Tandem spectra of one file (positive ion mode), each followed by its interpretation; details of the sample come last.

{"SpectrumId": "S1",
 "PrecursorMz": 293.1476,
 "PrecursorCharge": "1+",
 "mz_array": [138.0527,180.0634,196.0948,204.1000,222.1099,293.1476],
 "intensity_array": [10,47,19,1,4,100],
 "annotation": ["C5H9NNaO2+","C7H11NNaO3+","C8H15NNaO3+","","C10H17NNaO3+","precursor"]}
Assignment: C13H22N2NaO4+; most likely C13H22N2O4 as [M+Na]+. No structure assigned. This scan alone may not settle the call. Observed at 2.3 min.

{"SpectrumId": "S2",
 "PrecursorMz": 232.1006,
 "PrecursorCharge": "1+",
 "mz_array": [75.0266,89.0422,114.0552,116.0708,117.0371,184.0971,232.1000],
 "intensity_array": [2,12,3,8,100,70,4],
 "annotation": ["","C4H9S+ (piece *CCCSC)","","C5H10NO2+ (piece *N1CCCC1C(=O)O)","C5H9OS+ (piece *C(=O)CCCSC)","C9H14NO3+","precursor"]}
Assignment: Likely 1-(4-methylsulfanylbutanoyl)pyrrolidine-2-carboxylic acid, CSCCCC(=O)N1CCCC1C(=O)O (C10H17NO3S, [M+H]+). Observed at 2.4 min.
Ranked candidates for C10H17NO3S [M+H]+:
1-(4-methylsulfanylbutanoyl)pyrrolidine-2-carboxylic acid, CSCCCC(=O)N1CCCC1C(=O)O (0.79)
other (0.21)

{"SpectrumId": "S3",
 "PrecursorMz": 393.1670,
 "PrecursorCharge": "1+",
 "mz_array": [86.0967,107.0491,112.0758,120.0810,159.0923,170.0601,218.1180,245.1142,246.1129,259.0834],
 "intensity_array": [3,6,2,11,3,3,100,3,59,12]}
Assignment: Small ions: 120.0810 C8H10N+, 107.0491 C7H7O+. Ranked ion formulas (unconfirmed): C19H25N2O7+ (score 0.29, explains 92%). Observed at 2.2 min.

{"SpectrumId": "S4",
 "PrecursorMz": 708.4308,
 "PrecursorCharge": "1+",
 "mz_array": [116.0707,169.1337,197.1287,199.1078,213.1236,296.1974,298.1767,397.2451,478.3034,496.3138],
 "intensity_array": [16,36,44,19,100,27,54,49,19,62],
 "annotation": ["C5H10NO2+","C9H17N2O+","C10H17N2O2+","C9H15N2O3+","C10H17N2O3+","C15H26N3O3+","","","","C24H42N5O6+"]}
Assignment: Likely CC(C)C(NC(=O)C(NC(=O)C1CCCN1C(=O)C(N)C(C)O)C(C)C)C(=O)NC(C(=O)N1CCCC1C(=O)N1CCCC1C(=O)O)C(C)C or a close isomer (C34H57N7O9, [M+H]+). Class: Polypeptides. Observed at 2.2 min.
Ranked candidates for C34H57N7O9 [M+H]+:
CC(C)C(NC(=O)C(NC(=O)C1CCCN1C(=O)C(N)C(C)O)C(C)C)C(=O)NC(C(=O)N1CCCC1C(=O)N1CCCC1C(=O)O)C(C)C (0.78)
other (0.22)

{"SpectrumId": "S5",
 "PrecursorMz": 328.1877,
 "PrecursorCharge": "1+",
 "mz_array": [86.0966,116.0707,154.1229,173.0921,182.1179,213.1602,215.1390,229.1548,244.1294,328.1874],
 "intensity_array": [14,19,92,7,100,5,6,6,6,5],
 "annotation": ["C5H12N+","C5H10NO2+","C9H16NO+","C7H13N2O3+","C10H16NO2+","C11H21N2O2+","C10H19N2O3+","C11H21N2O3+","C10H18N3O4+","precursor"]}
Assignment: The ion is C15H26N3O5+. This scan alone may not settle the call. Observed at 2.2 min.

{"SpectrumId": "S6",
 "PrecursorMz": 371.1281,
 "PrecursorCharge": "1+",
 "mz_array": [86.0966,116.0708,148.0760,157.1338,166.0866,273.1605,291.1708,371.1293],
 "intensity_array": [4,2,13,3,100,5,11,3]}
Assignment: Losses from the precursor: SO3 to 291.1708. Ranked ion formulas (unconfirmed): C16H23N2O6S+ (score 0.45, explains 100%). Observed at 2.4 min.

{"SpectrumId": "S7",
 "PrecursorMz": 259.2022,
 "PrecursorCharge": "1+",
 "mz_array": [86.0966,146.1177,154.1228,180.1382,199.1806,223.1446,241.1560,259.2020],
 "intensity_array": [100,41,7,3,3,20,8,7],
 "annotation": ["C5H12N+","C7H16NO2+","C9H16NO+","","","","","precursor"]}
Assignment: Tentatively Leu-leu-ome, COC(=O)C(CC(C)C)NC(=O)C(N)CC(C)C or a related isomer (C13H26N2O3, [M+H]+). Class: Carboxylic acids and derivatives. Observed at 2.4 min.
Ranked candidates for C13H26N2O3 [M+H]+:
Leu-leu-ome, COC(=O)C(CC(C)C)NC(=O)C(N)CC(C)C (0.51)
other (0.49)

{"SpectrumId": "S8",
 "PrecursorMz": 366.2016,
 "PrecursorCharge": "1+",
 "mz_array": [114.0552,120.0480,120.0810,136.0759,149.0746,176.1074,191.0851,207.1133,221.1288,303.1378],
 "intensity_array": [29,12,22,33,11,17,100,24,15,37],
 "annotation": ["C5H8NO2+","","C8H10N+","C8H10NO+","","C11H14NO+","C15H11+","C11H15N2O2+","C12H17N2O2+",""]}
Assignment: Best ion formula, uncertain: C18H28N3O5+. This scan alone may not settle the call. Observed at 2.2 min.
Ranked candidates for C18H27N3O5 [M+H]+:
Phe-Thr-Val, CC(C)C(NC(=O)C(NC(=O)C(N)Cc1ccccc1)C(C)O)C(=O)O (0.35)
other (0.65)

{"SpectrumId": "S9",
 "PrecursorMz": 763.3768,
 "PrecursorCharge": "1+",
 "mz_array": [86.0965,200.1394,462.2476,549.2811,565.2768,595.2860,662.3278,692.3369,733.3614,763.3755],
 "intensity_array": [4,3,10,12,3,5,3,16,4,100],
 "annotation": ["C5H12N+","C9H18N3O2+","","","","","","C33H47N7NaO8+","","precursor"]}
Assignment: Best ion formula, uncertain: C36H52N8NaO9+. This scan alone may not settle the call. Observed at 2.4 min.

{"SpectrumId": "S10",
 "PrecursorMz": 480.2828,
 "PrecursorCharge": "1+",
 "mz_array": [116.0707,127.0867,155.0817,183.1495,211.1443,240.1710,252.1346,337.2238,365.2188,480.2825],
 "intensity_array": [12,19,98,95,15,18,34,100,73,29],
 "annotation": ["C5H10NO2+","C6H11N2O+","C7H11N2O2+","C10H19N2O+","C11H19N2O2+","C12H22N3O2+","C12H18N3O3+","C17H29N4O3+","C18H29N4O4+","precursor"]}
Assignment: Tentatively CCC(C)C(NC(=O)C1CCCN1C(=O)CNC(=O)C1CCCN1)C(=O)N1CCCC1C(=O)O or a related isomer (C23H37N5O6, [M+H]+). Observed at 2.1 min.
Ranked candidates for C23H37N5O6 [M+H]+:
CCC(C)C(NC(=O)C1CCCN1C(=O)CNC(=O)C1CCCN1)C(=O)N1CCCC1C(=O)O (0.57)
CC(C)CC(NC(=O)C1CCCN1C(=O)CNC(=O)C1CCCN1)C(=O)N1CCCC1C(=O)O (in silico) (0.03)
other (0.40)

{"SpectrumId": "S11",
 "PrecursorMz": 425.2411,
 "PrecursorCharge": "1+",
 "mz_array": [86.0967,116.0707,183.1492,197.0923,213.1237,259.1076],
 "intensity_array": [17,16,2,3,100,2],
 "annotation": ["C5H12N+","C5H10NO2+","","","C10H17N2O3+",""]}
Assignment: Best ion formula, uncertain: C20H33N4O6+. Observed at 2.3 min.

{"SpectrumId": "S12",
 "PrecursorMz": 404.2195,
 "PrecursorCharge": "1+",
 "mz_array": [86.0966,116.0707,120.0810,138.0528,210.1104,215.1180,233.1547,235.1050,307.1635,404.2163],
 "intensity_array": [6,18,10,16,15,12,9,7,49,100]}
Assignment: Small ions: 120.0810 C8H10N+, 116.0707 C5H10NO2+, 86.0966 C5H12N+. Commonly read as 120.0810 (phenylalanine immonium), though other structures fit. Observed at 2.4 min.

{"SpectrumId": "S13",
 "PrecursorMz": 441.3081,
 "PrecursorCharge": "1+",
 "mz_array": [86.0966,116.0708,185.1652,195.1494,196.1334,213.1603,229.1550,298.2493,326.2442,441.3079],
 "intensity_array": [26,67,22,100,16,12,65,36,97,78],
 "annotation": ["C5H12N+","C5H10NO2+","C10H21N2O+","C11H19N2O+","C11H18NO2+","C11H21N2O2+","C11H21N2O3+","C16H32N3O2+","C17H32N3O3+","precursor"]}
Assignment: C22H41N4O5+; most likely C22H40N4O5 as [M+H]+. No structure assigned. Observed at 2.2 min.

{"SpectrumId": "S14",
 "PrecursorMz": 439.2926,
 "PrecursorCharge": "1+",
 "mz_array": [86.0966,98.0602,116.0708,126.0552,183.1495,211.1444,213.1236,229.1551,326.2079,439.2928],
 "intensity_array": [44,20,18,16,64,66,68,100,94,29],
 "annotation": ["C5H12N+","C5H8NO+","C5H10NO2+","C6H8NO2+","C10H19N2O+","C11H19N2O2+","C10H17N2O3+","C11H21N2O3+","C16H28N3O4+","precursor"]}
Assignment: C22H39N4O5+; most likely C22H38N4O5 as [M+H]+. No structure assigned. This scan alone may not settle the call. Observed at 2.2 min.

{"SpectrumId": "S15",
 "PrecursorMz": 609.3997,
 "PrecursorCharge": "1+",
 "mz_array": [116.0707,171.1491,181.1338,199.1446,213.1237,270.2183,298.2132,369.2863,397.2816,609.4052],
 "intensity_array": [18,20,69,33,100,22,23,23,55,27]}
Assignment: Small ions: 116.0707 C5H10NO2+. Observed at 2.2 min.

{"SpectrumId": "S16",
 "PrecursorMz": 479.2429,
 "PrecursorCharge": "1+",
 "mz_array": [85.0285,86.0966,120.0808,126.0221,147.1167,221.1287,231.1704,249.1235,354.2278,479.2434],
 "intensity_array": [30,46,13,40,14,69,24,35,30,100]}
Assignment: Small ions: 147.1167 C11H15+, 120.0808 C8H10N+, 86.0966 C5H12N+, 85.0285 C4H5O2+. Commonly read as 120.0808 (phenylalanine immonium), 86.0966 (leucine or isoleucine immonium), though other structures fit. Ranked ion formulas (unconfirmed): C21H39N2O8S+ (score 0.13, explains 97%). Observed at 2.4 min.

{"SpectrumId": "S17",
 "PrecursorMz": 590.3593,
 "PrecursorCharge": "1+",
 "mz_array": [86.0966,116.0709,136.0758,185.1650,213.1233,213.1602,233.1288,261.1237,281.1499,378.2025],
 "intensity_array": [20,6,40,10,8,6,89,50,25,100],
 "annotation": ["C5H12N+","C5H10NO2+","C8H10NO+","C10H21N2O+","C10H17N2O3+","C11H21N2O2+","C13H17N2O2+","C14H17N2O3+","C14H21N2O4+","C19H28N3O5+"]}
Assignment: C30H48N5O7+; most likely C30H47N5O7 as [M+H]+. No structure assigned. Class: Polypeptides. Observed at 2.3 min.

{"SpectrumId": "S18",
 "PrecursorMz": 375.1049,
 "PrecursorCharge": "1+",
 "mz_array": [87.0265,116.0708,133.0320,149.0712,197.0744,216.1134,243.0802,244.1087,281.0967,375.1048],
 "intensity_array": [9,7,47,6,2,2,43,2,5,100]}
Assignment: Small ions: 116.0708 C5H10NO2+. Ranked ion formulas (unconfirmed): C15H23N2O5S2+ (score 0.44, explains 93%). Observed at 2.3 min.

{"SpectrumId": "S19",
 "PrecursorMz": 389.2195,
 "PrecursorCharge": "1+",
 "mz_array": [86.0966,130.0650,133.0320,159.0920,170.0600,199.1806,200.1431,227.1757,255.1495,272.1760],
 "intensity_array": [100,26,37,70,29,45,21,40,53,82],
 "annotation": ["C5H12N+","C9H8N+","","C10H11N2+","C11H8NO+","C11H23N2O+","C14H18N+","C12H23N2O2+","C16H19N2O+","C16H22N3O+"]}
Assignment: Tentatively CC(C)CC(NC(=O)C(N)Cc1c[nH]c2ccccc12)C(=O)NC(C)C(=O)O or a related isomer (C20H28N4O4, [M+H]+). Observed at 2.3 min.
Ranked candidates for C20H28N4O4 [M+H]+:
CC(C)CC(NC(=O)C(N)Cc1c[nH]c2ccccc12)C(=O)NC(C)C(=O)O (0.32)
CCC(C)C(NC(=O)C(N)Cc1c[nH]c2ccccc12)C(=O)NC(C)C(=O)O (0.05)
other (0.63)

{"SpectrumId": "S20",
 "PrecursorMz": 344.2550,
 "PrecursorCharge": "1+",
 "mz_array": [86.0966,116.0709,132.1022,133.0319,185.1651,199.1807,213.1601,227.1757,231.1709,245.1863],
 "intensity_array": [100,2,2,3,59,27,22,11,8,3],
 "annotation": ["C5H12N+","","","","C10H21N2O+","C11H23N2O+","C11H21N2O2+","C12H23N2O2+","C11H23N2O3+",""]}
Assignment: Tentatively Val-Leu-Ile, CCC(C)C(NC(=O)C(CC(C)C)NC(=O)C(N)C(C)C)C(=O)O or a related isomer (C17H33N3O4, [M+H]+). Observed at 2.2 min.

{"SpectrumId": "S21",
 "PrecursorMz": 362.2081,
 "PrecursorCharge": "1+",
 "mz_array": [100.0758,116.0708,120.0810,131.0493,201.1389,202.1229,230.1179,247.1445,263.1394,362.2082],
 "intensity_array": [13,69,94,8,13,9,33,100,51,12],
 "annotation": ["C5H10NO+","C5H10NO2+","C8H10N+","C9H7O+","C13H17N2+","C13H16NO+","C14H16NO2+","C14H19N2O2+","C14H19N2O3+","precursor"]}
Assignment: Tentatively Val-Phe-Pro, CC(C)C(N)C(=O)NC(Cc1ccccc1)C(=O)N1CCCC1C(=O)O or a related isomer (C19H27N3O4, [M+H]+). Observed at 2.2 min.

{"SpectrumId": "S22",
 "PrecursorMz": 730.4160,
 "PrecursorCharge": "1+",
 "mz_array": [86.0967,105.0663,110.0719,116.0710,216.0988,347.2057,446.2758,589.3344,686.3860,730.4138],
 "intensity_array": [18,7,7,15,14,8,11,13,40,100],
 "annotation": ["C5H12N+","C3H9N2O2+","C5H8N3+","C5H10NO2+","","","","","","precursor"]}
Assignment: Best ion formula, uncertain: C34H57N7NaO9+. This ion alone may not settle the call. Observed at 2.2 min.

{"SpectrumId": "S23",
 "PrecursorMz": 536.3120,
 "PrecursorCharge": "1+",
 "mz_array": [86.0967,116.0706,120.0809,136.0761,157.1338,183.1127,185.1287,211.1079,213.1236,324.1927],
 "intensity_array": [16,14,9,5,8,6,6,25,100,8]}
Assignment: Small ions: 157.1338 C8H17N2O+, 136.0761 C8H10NO+, 120.0809 C8H10N+, 116.0706 C5H10NO2+, 86.0967 C5H12N+. Commonly read as 86.0967 (leucine or isoleucine immonium), though other structures fit. Ranked ion formulas (unconfirmed): C31H42N3O5+ (score 0.16, explains 95%). Observed at 2.2 min.

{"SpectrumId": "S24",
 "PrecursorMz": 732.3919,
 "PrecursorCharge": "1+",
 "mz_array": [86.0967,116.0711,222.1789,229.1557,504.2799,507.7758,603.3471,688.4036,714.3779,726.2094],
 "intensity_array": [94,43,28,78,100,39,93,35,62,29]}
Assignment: Losses from the precursor: CO2 to 688.4036, C5H7NO3 to 603.3471. Small ions: 116.0711 C5H10NO2+, 86.0967 C5H12N+. Commonly read as 86.0967 (leucine or isoleucine immonium), though other structures fit. Observed at 2.3 min.

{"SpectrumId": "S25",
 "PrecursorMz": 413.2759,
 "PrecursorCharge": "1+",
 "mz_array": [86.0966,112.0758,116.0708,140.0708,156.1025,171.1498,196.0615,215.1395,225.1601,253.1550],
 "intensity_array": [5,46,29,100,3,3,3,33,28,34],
 "annotation": ["C5H12N+","C6H10NO+","C5H10NO2+","C7H10NO2+","","","","C10H19N2O3+","C12H21N2O2+","C13H21N2O3+"]}
Assignment: C20H37N4O5+; most likely C20H36N4O5 as [M+H]+. No structure assigned. This scan alone may not settle the call. Observed at 2.3 min.

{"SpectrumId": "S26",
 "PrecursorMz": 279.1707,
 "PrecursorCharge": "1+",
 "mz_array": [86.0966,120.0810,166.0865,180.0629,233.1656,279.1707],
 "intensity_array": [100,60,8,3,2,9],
 "annotation": ["C5H12N+","C8H10N+","C9H12NO2+","","","precursor"]}
Assignment: Tentatively H-Leu-Phe-OH, CC(C)CC(N)C(=O)NC(Cc1ccccc1)C(=O)O or a related isomer (C15H22N2O3, [M+H]+). Observed at 2.2 min.
Ranked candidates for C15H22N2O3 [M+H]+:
H-Leu-Phe-OH, CC(C)CC(N)C(=O)NC(Cc1ccccc1)C(=O)O (0.53)
H-Ile-Phe, CCC(C)C(N)C(=O)NC(Cc1ccccc1)C(=O)O (0.06)
other (0.41)

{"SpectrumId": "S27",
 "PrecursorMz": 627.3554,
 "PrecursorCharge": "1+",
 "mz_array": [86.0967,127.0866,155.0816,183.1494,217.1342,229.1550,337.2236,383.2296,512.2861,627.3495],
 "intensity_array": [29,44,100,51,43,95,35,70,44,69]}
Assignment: Small ions: 155.0816 C7H11N2O2+, 127.0866 C6H11N2O+, 86.0967 C5H12N+. Commonly read as 86.0967 (leucine or isoleucine immonium), though other structures fit. Observed at 2.4 min.

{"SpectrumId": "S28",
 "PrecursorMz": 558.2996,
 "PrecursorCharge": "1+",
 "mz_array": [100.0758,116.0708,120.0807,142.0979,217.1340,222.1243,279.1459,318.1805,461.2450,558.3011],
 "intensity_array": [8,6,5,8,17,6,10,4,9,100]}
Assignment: Small ions: 120.0807 C8H10N+, 116.0708 C5H10NO2+, 100.0758 C5H10NO+. Commonly read as 120.0807 (phenylalanine immonium), though other structures fit. Observed at 2.2 min.

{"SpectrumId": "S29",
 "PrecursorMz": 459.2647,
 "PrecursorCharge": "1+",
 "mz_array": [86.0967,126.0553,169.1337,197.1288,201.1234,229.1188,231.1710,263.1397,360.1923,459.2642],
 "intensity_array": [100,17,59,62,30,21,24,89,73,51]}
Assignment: Small ions: 169.1337 C9H17N2O+, 126.0553 C6H8NO2+, 86.0967 C5H12N+. Observed at 2.3 min.

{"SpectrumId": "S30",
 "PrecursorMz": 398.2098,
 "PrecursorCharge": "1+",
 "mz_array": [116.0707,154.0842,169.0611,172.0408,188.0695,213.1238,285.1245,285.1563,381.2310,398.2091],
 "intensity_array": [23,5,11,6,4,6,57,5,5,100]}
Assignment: Small ions: 169.0611 C7H9N2O3+, 116.0707 C5H10NO2+. Observed at 2.4 min.

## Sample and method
Organism: Mus musculus
Acquired on: Q Exactive
Sample: material: feces
Project: IHCair BSH mouse fecal QE
Keywords: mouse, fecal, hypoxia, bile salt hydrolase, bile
